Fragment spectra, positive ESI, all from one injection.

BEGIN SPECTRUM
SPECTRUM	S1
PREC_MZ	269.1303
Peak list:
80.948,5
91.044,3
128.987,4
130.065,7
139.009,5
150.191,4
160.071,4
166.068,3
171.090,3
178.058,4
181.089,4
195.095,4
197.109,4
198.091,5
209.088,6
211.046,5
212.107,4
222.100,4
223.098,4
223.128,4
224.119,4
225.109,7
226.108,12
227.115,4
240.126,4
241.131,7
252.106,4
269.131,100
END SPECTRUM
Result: Best ion formula, uncertain: C16H17N2O2+. A better scan would help confirm this. tR 6.0 min.

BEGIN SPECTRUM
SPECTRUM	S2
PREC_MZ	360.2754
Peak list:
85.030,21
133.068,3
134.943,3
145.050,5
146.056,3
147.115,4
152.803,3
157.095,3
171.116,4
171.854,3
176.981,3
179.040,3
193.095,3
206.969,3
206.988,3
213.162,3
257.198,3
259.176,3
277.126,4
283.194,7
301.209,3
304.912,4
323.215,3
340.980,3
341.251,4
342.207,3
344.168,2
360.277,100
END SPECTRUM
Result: Best ion formula, uncertain: C19H38NO5+. A better scan would help confirm this. tR 6.1 min.

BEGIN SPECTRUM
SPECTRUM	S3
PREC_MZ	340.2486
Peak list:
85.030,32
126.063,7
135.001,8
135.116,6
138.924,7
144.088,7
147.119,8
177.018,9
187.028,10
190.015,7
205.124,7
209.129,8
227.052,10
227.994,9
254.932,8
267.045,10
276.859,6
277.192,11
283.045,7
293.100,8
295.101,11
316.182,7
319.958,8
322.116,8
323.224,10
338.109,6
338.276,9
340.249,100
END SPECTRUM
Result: Best ion formula, uncertain: C19H34NO4+. tR 6.1 min.

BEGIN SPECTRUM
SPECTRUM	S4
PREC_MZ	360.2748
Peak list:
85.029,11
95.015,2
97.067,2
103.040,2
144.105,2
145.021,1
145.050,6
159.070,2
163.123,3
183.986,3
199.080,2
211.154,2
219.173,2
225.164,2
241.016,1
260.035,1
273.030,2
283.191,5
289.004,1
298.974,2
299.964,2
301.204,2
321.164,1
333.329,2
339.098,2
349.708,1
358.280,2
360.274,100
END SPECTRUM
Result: Best ion formula, uncertain: C19H38NO5+. tR 6.1 min.

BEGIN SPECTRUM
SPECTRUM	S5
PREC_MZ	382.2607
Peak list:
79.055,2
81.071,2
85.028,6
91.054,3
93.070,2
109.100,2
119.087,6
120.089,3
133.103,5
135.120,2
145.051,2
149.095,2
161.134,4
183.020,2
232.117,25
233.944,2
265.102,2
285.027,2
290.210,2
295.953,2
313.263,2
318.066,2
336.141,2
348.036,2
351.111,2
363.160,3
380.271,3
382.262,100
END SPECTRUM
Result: Best ion formula, uncertain: C21H36NO5+. A better scan would help confirm this. tR 6.1 min.

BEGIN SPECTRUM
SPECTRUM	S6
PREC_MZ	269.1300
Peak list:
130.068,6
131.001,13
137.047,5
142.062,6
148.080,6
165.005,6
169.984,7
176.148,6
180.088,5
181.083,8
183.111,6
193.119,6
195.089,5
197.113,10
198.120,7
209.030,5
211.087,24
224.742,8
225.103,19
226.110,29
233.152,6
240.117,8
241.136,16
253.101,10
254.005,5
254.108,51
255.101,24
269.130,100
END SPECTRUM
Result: Best ion formula, uncertain: C16H17N2O2+. tR 6.2 min.

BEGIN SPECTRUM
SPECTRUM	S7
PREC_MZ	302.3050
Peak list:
109.104,3
123.110,3
152.035,3
205.121,2
221.061,2
234.995,3
238.107,3
257.003,2
264.936,3
265.062,2
266.139,2
266.258,6
266.287,30 (C18H36N+)
266.835,2
267.287,10
271.009,4
284.076,3
284.296,16 (C18H38NO+)
285.100,2
285.289,1
288.041,3
302.307,100 (precursor)
END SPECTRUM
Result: Likely formula C18H39NO2 ([M+H]+, ion C18H40NO2+). tR 6.2 min.

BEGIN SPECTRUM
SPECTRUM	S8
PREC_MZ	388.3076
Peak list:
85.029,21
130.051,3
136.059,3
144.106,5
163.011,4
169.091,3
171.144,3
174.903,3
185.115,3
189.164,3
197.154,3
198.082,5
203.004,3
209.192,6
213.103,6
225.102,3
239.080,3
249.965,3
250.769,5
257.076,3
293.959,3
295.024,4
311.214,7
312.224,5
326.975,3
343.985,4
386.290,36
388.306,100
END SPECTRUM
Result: Best ion formula, uncertain: C21H42NO5+. A better scan would help confirm this. tR 6.4 min.

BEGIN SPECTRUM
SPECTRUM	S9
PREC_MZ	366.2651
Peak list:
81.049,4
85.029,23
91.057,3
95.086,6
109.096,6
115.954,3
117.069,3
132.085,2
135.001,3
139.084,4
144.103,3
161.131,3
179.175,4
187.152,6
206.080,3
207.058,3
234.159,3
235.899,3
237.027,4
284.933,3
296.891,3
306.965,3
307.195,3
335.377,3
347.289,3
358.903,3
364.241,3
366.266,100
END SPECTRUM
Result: Best ion formula, uncertain: C21H36NO4+. tR 6.5 min.

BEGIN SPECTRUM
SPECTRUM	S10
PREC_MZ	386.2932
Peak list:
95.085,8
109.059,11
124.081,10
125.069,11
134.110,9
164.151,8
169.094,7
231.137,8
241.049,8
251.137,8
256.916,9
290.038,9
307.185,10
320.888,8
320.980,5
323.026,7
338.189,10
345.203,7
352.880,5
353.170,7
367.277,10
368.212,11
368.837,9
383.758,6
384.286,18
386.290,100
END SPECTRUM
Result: Best ion formula, uncertain: C21H40NO5+. A better scan would help confirm this. tR 6.5 min.

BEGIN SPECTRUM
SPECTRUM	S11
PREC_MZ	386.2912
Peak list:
81.034,1 (C5H5O+)
85.029,11 (C4H5O2+)
95.092,1
97.096,1
103.039,2 (C4H7O3+)
109.102,1 (C8H13+)
123.118,1 (C9H15+)
145.050,3 (C6H9O4+)
165.173,1
167.105,1
189.153,1
207.174,1 (C14H23O+)
222.156,1
231.994,1
232.120,1 (C10H18NO5+)
257.001,1
279.238,1
309.210,1
326.048,1
327.218,1 (C18H31O5+)
337.099,1
343.190,1
360.982,1
367.263,1
369.242,1
384.223,1
384.267,1
386.290,100 (precursor)
END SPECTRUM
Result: Best ion formula, uncertain: C21H40NO5+. tR 6.6 min.

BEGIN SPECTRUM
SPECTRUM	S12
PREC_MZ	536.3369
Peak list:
104.108,19 (C5H14NO+)
125.002,7
166.069,4
184.074,77 (C5H15NO4P+)
518.326,100 (C26H49NO7P+)
519.330,20
520.333,6
536.341,24 (precursor)
END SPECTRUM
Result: Likely formula C26H50NO8P ([M+H]+, ion C26H51NO8P+). tR 6.6 min.

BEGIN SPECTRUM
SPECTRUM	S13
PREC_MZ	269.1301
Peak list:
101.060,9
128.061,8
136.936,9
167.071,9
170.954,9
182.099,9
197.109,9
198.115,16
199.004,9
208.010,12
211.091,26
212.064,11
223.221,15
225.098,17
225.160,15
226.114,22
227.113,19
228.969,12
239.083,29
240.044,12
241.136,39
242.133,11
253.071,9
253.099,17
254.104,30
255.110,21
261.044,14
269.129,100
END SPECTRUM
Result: Best ion formula, uncertain: C16H17N2O2+. A better scan would help confirm this. tR 6.8 min.

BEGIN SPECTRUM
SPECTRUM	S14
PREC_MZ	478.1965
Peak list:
209.110,4
210.115,4 (C14H14N2+•)
230.114,2 (C9H16N3O4+)
238.106,3 (C7H16N3O6+)
251.119,4 (C16H15N2O+)
267.114,2 (C16H15N2O2+)
269.133,2 (C21H17+)
271.110,3 (C15H15N2O3+)
284.111,4
287.144,3 (C21H19O+)
297.079,3 (C17H13O5+)
297.124,19 (C17H17N2O3+)
298.129,6
304.117,10
304.148,2 (C21H20O2+•)
313.139,2 (C14H21N2O6+)
316.146,3 (C20H18N3O+)
317.153,3 (C17H21N2O4+)
318.158,3 (C17H22N2O4+•)
343.133,4 (C23H19O3+)
359.167,3 (C24H23O3+)
390.184,5 (C23H24N3O3+)
435.183,2
450.202,22 (C25H28N3O5+)
451.207,6
460.184,11
463.170,3
478.198,100 (precursor)
END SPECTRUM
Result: Best ion formula, uncertain: C26H28N3O6+. tR 6.8 min.

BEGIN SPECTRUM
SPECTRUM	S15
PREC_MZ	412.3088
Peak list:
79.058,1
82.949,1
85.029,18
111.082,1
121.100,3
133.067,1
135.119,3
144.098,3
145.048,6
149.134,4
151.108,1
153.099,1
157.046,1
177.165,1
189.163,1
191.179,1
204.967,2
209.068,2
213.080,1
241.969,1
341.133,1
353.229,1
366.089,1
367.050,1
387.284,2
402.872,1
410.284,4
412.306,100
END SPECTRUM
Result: Ion formula C23H42NO5+; adduct and structure open. A better scan would help confirm this. tR 6.9 min.

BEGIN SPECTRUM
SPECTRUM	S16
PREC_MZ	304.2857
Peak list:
122.081,4
256.263,21 (C16H34NO+)
257.271,4
286.285,1
302.270,1
304.286,100 (precursor)
END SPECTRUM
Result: Tentatively N,N-bis(2-hydroxyethyl)tridecan-1-amine oxide, CCCCCCCCCCCCC[N+]([O-])(CCO)CCO or a related isomer (C17H37NO3, [M+H]+). tR 7.0 min.
Chance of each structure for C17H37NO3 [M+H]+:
- N,N-bis(2-hydroxyethyl)tridecan-1-amine oxide, CCCCCCCCCCCCC[N+]([O-])(CCO)CCO: 39%
- other: 61%

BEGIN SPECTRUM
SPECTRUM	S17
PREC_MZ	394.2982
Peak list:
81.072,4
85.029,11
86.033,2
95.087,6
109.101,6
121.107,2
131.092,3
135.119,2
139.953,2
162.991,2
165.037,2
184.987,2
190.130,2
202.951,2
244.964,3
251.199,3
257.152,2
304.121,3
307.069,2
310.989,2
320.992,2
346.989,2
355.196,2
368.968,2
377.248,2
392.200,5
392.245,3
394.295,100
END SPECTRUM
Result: Best ion formula, uncertain: C23H40NO4+. A better scan would help confirm this. tR 7.2 min.

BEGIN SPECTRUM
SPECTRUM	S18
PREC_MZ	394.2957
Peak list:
81.068,1
83.088,1
85.029,10 (C4H5O2+)
86.033,1
93.071,1 (C7H9+)
95.087,1
105.069,2 (C8H9+)
109.101,2 (C8H13+)
119.084,2
121.099,3
133.103,1
144.102,2 (C7H14NO2+)
147.110,1
149.027,1
150.023,1
157.052,2 (C10H7NO+•)
191.180,2 (C14H23+)
215.181,2 (C16H23+)
229.970,1
292.981,1
333.191,1
335.138,1
335.241,1
357.214,1
369.220,1
392.230,1
392.282,2
394.295,100 (precursor)
END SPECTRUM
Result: Best ion formula, uncertain: C23H40NO4+. tR 7.3 min.

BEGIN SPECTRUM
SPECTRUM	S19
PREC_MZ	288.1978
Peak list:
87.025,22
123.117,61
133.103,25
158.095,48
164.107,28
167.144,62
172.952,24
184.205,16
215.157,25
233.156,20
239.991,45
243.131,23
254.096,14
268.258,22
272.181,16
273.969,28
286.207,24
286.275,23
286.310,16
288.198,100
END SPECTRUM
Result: Best ion formula, uncertain: C18H26NO2+. A better scan would help confirm this. tR 7.3 min.

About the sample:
Source: Mus musculus
Acquired on: maXis
Study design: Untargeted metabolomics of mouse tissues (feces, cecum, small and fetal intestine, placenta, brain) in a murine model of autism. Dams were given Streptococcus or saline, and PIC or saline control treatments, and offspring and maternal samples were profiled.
Material: placenta
Treatment: control with PIC
Dataset: CalTech murine model autism study
Tags: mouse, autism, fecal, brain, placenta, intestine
